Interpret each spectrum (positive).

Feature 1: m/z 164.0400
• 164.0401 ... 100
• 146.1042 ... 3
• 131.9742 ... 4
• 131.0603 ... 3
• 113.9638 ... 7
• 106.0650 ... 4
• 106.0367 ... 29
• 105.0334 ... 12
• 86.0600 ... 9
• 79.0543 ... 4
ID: Fragments with one fitting formula: 131.0603 C8H7N2+. tR 3.0 min.

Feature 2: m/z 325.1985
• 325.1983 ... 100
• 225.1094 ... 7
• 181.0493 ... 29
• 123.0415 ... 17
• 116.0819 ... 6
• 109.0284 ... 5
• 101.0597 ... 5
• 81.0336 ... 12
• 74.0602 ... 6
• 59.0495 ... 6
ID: Fragments with one fitting formula: 116.0819 C4H10N3O+, 109.0284 C6H5O2+, 101.0597 C5H9O2+, 81.0336 C5H5O+, 74.0602 C3H8NO+, 59.0495 C3H7O+. tR 3.0 min.

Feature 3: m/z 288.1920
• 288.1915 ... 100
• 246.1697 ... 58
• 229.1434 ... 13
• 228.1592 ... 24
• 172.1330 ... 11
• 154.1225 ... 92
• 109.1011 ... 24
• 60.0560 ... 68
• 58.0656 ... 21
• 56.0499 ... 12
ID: Ion formula probably C13H26N3O4+. Estimated probability 0.70. tR 2.7 min.
Peaks:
- 288.1915 = C13H26N3O4+ precursor
- 246.1697 = C12H24NO4+
- 229.1434 = C12H21O4+
- 228.1592 = C12H22NO3+
- 172.1330 = C9H18NO2+
- 154.1225 = C9H16NO+
- 109.1011 = C8H13+
- 58.0656 = C3H8N+
- 56.0499 = C3H6N+

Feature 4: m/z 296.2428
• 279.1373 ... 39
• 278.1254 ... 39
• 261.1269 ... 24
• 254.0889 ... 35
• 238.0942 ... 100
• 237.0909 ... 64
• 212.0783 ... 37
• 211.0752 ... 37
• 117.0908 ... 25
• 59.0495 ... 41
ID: Ion formula probably C14H34NO5+. This scan alone may not settle the call. Much of the strong signal is not assigned to this ion. tR 2.9 min.

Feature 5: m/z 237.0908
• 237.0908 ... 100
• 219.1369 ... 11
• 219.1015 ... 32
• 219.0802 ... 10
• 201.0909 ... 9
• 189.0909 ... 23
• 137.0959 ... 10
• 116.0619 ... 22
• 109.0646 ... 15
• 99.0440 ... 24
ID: Ion formula probably C16H13O2+. tR 2.9 min.

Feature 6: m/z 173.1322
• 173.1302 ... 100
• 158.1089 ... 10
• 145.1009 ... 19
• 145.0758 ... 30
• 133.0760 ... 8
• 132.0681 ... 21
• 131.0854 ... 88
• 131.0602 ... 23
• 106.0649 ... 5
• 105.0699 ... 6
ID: Ion formula probably C13H17+. Estimated probability 0.84. tR 2.6 min.
Possible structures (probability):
- 1,1,6-Trimethyl-1,2-dihydronaphthalene, Cc1ccc2c(c1)C=CCC2(C)C as [M+H]+: 0.27
- 4-(4-propan-2-ylphenyl)but-3-en-2-ol, CC(O)C=Cc1ccc(C(C)C)cc1 as [M+H-H2O]+: 0.14
- 2-(5,6,7,8-tetrahydronaphthalen-2-yl)propan-2-ol, CC(C)(O)c1ccc2c(c1)CCCC2 as [M+H-H2O]+: 0.04
- none of these: 0.55
Peaks:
- 158.1089 = C12H14+•
- 145.1009 = C11H13+
- 131.0854 = C10H11+
- 105.0699 = C8H9+

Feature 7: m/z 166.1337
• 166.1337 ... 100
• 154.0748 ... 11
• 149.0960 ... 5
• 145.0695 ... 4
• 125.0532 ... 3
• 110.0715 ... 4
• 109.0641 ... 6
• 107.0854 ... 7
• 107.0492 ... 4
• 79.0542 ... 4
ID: Mass differences fit C4H8 to 110.0715. Fragments with one fitting formula: 110.0715 C5H8N3+, 107.0854 C8H11+, 79.0542 C6H7+. Commonly read as 110.0715 (histidine immonium), though other structures fit. tR 2.9 min.

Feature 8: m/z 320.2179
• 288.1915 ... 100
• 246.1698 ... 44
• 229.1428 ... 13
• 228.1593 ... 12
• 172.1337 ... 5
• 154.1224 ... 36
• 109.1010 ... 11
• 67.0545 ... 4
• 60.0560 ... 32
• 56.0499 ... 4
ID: Ion formula probably C14H30N3O5+. Estimated probability 0.75. tR 2.7 min.
Peaks:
- 288.1915 = C13H26N3O4+
- 246.1698 = C12H24NO4+
- 229.1428 = C12H21O4+
- 228.1593 = C12H22NO3+
- 172.1337 = C9H18NO2+
- 154.1224 = C9H16NO+
- 109.1010 = C8H13+

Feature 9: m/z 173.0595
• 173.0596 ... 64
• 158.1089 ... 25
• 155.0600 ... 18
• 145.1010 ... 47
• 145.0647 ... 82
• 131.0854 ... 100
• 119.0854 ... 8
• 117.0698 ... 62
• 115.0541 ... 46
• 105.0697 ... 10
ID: The ion is C11H9O2+. Estimated probability 1.00. tR 2.8 min.
Peaks:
- 173.0596 = C11H9O2+ precursor
- 145.0647 = C10H9O+
- 117.0698 = C9H9+
- 115.0541 = C9H7+

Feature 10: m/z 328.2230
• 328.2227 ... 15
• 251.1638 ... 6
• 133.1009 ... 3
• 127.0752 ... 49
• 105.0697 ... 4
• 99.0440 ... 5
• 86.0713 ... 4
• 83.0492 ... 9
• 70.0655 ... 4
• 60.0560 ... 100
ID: Ion formula probably C16H30N3O4+. Estimated probability 0.87. tR 2.4 min.
Peaks:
- 328.2227 = C16H30N3O4+ precursor
- 251.1638 = C15H23O3+
- 127.0752 = C7H11O2+
- 105.0697 = C8H9+
- 99.0440 = C5H7O2+
- 83.0492 = C5H7O+

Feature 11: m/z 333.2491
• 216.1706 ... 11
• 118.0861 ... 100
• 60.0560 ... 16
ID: Candidate ion formulas, none certain: C15H33N4O4+ 0.78. If right, neutral C15H32N4O4, [M+H]+. Assuming C15H33N4O4+: fragment formulas: 216.1706 C10H22N3O2+, 118.0861 C5H12NO2+. tR 2.5 min.

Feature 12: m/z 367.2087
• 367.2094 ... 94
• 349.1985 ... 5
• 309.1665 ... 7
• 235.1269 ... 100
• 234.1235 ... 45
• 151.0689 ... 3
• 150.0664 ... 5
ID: Ion formula probably C18H32NaO6+. This scan alone may not settle the call. tR 2.7 min.

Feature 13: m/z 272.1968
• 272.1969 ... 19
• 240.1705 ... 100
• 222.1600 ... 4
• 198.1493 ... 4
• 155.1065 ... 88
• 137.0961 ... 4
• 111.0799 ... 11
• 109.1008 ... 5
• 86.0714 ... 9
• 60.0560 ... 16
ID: Ion formula probably C13H26N3O3+. This ion alone may not settle the call. Estimated probability 0.50. tR 2.5 min.
Peaks:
- 272.1969 = C13H26N3O3+ precursor
- 240.1705 = C12H22N3O2+
- 198.1493 = C11H20NO2+
- 155.1065 = C9H15O2+
- 137.0961 = C9H13O+
- 111.0799 = C7H11O+
- 109.1008 = C8H13+
- 86.0714 = C3H8N3+

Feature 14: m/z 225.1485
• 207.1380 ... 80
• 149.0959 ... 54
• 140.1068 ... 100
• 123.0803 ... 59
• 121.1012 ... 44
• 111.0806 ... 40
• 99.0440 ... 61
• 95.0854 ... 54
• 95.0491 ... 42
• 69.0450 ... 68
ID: Likely formula C13H20O3 ([M+H]+, ion C13H21O3+). Estimated probability 0.89. tR 2.4 min.
Peaks:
- 207.1380 = C13H19O2+
- 149.0959 = C10H13O+
- 123.0803 = C8H11O+
- 121.1012 = C9H13+
- 111.0806 = C7H11O+
- 99.0440 = C5H7O2+
- 95.0854 = C7H11+
- 95.0491 = C6H7O+

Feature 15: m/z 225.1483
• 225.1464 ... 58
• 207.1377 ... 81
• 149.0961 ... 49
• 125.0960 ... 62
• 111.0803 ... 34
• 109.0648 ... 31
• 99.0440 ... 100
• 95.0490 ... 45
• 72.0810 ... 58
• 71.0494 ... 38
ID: Likely formula C13H20O3 ([M+H]+, ion C13H21O3+). Estimated probability 0.88. tR 2.9 min.
Peaks:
- 225.1464 = C13H21O3+ precursor
- 207.1377 = C13H19O2+
- 149.0961 = C10H13O+
- 125.0960 = C8H13O+
- 111.0803 = C7H11O+
- 109.0648 = C7H9O+
- 99.0440 = C5H7O2+
- 95.0490 = C6H7O+
- 71.0494 = C4H7O+

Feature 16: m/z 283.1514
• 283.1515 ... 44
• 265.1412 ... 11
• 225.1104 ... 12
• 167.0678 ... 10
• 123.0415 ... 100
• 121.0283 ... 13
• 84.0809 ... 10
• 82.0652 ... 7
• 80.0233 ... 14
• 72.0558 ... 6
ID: Mass differences fit H2O to 265.1412. Fragments with one fitting formula: 84.0809 C5H10N+, 82.0652 C5H8N+, 72.0558 C2H6N3+. tR 3.0 min.

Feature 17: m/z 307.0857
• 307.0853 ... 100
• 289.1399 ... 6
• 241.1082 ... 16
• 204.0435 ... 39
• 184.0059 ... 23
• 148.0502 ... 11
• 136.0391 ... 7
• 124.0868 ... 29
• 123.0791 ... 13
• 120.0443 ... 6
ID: [M+H]+ of C13H14N4O3S, probably Cc1cc(C)nc(NS(=O)(=O)c2ccc(NC=O)cc2)n1. Class: Benzene and substituted derivatives. Estimated probability 0.72. tR 2.4 min.
Possible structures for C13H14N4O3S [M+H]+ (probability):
- Cc1cc(C)nc(NS(=O)(=O)c2ccc(NC=O)cc2)n1: 0.72
- none of these: 0.28
Peaks:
- 307.0853 = C13H15N4O3S+ precursor
- 241.1082 = C13H13N4O+
- 204.0435 = C6H10N3O3S+
- 184.0059 = C7H6NO3S+ from *S(=O)(=O)c1ccc(NC=O)cc1
- 148.0502 = C7H6N3O+
- 136.0391 = C7H6NO2+
- 124.0868 = C6H10N3+ from *Nc1nc(C)cc(C)n1
- 123.0791 = C6H9N3+•
- 120.0443 = C7H6NO+ from *c1ccc(NC=O)cc1

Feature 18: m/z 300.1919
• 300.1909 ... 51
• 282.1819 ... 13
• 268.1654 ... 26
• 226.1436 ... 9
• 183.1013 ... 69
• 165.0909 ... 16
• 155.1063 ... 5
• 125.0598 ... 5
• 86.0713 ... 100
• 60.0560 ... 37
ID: Ion formula probably C14H26N3O4+. Estimated probability 0.51. tR 2.4 min.
Peaks:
- 300.1909 = C14H26N3O4+ precursor
- 282.1819 = C14H24N3O3+
- 268.1654 = C13H22N3O3+
- 226.1436 = C12H20NO3+
- 183.1013 = C10H15O3+
- 165.0909 = C10H13O2+
- 155.1063 = C9H15O2+
- 125.0598 = C7H9O2+
- 86.0713 = C3H8N3+

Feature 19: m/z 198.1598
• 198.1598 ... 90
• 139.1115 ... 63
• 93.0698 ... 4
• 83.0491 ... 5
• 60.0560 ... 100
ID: Likely formula C10H19N3O ([M+H]+, ion C10H20N3O+). Estimated probability 0.75. tR 2.7 min.
Peaks:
- 198.1598 = C10H20N3O+ precursor
- 139.1115 = C9H15O+
- 83.0491 = C5H7O+

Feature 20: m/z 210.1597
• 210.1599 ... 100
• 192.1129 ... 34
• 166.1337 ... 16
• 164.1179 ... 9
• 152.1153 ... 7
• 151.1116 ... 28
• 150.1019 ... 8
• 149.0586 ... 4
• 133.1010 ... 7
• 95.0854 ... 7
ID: Likely formula C11H19N3O ([M+H]+, ion C11H20N3O+). Estimated probability 0.77. tR 2.5 min.
Peaks:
- 210.1599 = C11H20N3O+ precursor
- 166.1337 = C9H16N3+
- 164.1179 = C9H14N3+
- 151.1116 = C10H15O+
- 150.1019 = C8H12N3+
- 133.1010 = C10H13+
- 95.0854 = C7H11+

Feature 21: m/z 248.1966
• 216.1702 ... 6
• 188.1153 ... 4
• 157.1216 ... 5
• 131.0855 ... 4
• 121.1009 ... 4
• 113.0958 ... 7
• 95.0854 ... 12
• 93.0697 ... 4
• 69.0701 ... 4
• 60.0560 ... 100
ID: Fragments with one fitting formula: 113.0958 C7H13O+, 95.0854 C7H11+. Candidate ion formulas, none certain: C11H26N3O3+ 0.40. tR 2.6 min.

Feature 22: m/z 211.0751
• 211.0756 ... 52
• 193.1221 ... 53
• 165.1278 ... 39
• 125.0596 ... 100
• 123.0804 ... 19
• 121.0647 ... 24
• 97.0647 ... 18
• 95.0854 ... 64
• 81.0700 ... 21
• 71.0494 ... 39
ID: Likely formula C14H10O2 ([M+H]+, ion C14H11O2+). tR 2.9 min.

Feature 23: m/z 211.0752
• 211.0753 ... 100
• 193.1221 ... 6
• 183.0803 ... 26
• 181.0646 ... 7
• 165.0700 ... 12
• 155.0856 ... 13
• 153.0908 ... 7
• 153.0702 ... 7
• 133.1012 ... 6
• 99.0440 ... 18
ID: The ion is C14H11O2+. tR 2.5 min.

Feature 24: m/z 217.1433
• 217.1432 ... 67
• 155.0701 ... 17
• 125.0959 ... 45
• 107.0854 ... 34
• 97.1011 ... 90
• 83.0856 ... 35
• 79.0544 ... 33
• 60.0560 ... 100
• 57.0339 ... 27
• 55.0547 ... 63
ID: Tentatively the lipid MG 8:0;O (C11H22O5, [M+H-H2O]+). Estimated probability 0.91. tR 2.8 min.
Peaks:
- 217.1432 = C11H21O4+ precursor
- 155.0701 = C8H11O3+
- 125.0959 = C8H13O+
- 107.0854 = C8H11+
- 97.1011 = C7H13+
- 83.0856 = C6H11+
- 79.0544 = C6H7+
- 57.0339 = C3H5O+
- 55.0547 = C4H7+

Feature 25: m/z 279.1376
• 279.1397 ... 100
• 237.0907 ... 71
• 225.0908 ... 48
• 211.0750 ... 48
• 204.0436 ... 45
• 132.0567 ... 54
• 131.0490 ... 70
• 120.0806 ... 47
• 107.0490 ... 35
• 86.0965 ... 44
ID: Mass differences fit C3H6 to 237.0907, C5H8 to 211.0750. Fragments with one fitting formula: 120.0806 C8H10N+, 107.0490 C7H7O+, 86.0965 C5H12N+. Commonly read as 120.0806 (phenylalanine immonium), 86.0965 (leucine or isoleucine immonium), though other structures fit. tR 2.7 min.

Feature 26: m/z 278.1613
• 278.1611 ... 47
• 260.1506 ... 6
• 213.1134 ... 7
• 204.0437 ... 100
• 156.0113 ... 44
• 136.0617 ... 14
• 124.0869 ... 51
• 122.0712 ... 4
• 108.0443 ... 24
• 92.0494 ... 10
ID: Fragments with one fitting formula: 136.0617 C5H6N5+, 124.0869 C6H10N3+, 92.0494 C6H6N+. tR 2.4 min.

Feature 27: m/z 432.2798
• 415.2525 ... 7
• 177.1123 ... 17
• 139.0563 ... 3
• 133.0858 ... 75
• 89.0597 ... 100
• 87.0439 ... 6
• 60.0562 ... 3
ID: [M+NH4]+ of C18H38O10, probably Nonaethylene glycol, OCCOCCOCCOCCOCCOCCOCCOCCOCCO. Class: Organooxygen compounds. Estimated probability 0.88. tR 2.7 min.
Possible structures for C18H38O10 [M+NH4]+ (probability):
- Nonaethylene glycol, OCCOCCOCCOCCOCCOCCOCCOCCOCCO: 0.88
- none of these: 0.12
Peaks:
- 415.2525 = C18H39O10+
- 177.1123 = C8H17O4+ from *CCOCCOCCOCCO
- 133.0858 = C6H13O3+ from *CCOCCOCCO
- 89.0597 = C4H9O2+ from *CCOCCO
- 87.0439 = C4H7O2+

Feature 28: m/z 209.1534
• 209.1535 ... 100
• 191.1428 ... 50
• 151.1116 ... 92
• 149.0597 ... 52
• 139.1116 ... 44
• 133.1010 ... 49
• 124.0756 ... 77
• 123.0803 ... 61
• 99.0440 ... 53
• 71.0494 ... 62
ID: Likely formula C13H20O2 ([M+H]+, ion C13H21O2+). Estimated probability 0.84. tR 2.6 min.
Possible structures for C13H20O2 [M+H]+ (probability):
- CC(=O)C=CC12OC1(C)CCCC2(C)C: 0.34
- none of these: 0.66
Peaks:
- 209.1535 = C13H21O2+ precursor
- 191.1428 = C13H19O+
- 151.1116 = C10H15O+
- 139.1116 = C9H15O+
- 133.1010 = C10H13+
- 123.0803 = C8H11O+
- 99.0440 = C5H7O2+
- 71.0494 = C4H7O+

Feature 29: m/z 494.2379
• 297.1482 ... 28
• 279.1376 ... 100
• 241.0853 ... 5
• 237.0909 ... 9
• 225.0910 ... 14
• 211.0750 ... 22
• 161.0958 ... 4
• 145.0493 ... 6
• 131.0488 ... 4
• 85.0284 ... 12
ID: Likely formula C25H32O9 ([M+NH4]+, ion C25H36NO9+). Much of the strong signal is not assigned to this ion. tR 2.9 min.

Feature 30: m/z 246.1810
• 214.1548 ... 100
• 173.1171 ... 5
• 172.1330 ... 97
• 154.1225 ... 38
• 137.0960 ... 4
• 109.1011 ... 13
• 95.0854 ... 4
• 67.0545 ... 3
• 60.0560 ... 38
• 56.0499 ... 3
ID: Likely formula C11H23N3O3 ([M+H]+, ion C11H24N3O3+). Estimated probability 0.86. tR 2.8 min.
Peaks:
- 214.1548 = C10H20N3O2+
- 173.1171 = C9H17O3+
- 172.1330 = C9H18NO2+
- 154.1225 = C9H16NO+
- 137.0960 = C9H13O+
- 109.1011 = C8H13+

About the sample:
Source given for the study: environmental samples
Acquired on: Q Exactive
Study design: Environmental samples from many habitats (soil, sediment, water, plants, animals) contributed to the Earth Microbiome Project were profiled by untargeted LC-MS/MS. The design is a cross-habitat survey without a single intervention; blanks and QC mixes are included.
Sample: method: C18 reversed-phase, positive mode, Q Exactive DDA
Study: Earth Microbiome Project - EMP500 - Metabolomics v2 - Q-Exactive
